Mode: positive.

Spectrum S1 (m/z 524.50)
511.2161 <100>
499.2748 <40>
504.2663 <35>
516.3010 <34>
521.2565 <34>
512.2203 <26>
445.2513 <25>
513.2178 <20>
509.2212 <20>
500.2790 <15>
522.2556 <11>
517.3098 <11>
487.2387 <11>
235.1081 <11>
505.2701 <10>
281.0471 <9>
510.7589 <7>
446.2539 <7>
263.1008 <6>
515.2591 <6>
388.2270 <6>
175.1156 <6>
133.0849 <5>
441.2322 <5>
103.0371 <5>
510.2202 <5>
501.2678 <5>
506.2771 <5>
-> Reads as siloxane background ion. A better scan would help confirm this. tR 7.9 min.

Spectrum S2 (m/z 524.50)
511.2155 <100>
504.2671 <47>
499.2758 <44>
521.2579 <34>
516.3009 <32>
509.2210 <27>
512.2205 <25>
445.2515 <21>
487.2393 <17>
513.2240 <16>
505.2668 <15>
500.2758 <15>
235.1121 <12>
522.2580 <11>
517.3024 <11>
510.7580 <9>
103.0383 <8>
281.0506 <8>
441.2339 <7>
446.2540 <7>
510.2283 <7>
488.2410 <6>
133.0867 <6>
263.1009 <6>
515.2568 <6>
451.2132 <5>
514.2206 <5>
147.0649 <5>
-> Reads as siloxane background ion. A better scan would help confirm this. tR 7.9 min.

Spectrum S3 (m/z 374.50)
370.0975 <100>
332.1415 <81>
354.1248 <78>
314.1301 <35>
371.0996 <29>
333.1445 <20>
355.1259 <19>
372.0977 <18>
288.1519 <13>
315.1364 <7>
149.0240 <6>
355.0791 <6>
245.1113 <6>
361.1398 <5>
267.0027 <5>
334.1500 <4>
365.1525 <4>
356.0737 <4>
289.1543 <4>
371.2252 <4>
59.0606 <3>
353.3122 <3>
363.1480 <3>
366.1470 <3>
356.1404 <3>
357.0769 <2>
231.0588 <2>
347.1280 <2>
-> Reads as siloxane background ion. A better scan would help confirm this. tR 7.9 min.

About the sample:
Species: Homo sapiens
Instrument: TripleTOF 5600+
Study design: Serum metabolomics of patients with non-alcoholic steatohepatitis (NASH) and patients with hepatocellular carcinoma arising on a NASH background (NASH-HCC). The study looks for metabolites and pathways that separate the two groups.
Run details: method: SWATH positive mode; clinical group: NASH with hepatocellular carcinoma; material: serum
Project: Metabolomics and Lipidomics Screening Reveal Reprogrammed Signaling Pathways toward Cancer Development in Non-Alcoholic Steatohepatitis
